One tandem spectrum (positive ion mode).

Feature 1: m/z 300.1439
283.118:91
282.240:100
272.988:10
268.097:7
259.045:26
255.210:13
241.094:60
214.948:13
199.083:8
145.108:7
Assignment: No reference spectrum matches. Formula: undetermined. Neutral losses: NH3 to 283.118. Fragments with one fitting formula: 145.108 C5H13N4O+. Elutes at 1.3 min.

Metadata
Source given for the study: soil microbial community
Instrument: LTQ Orbitrap Velos Pro
Preparation in this study: Soil extracted with MPLEx (chloroform/methanol/water); lipid layer analysed by reversed-phase LC-MS/MS (CSH C18, 34 min gradient) on an LTQ Orbitrap Velos Pro, positive mode, HCD and CID.
Study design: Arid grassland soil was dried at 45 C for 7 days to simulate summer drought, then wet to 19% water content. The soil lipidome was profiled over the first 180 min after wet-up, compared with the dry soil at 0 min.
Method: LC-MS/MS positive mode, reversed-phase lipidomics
Time: 10 min after wet-up
Material: arid grassland soil
Treatment: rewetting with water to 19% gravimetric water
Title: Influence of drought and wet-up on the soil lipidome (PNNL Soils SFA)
Tags: soil lipidomics, drought, wet-up
Repository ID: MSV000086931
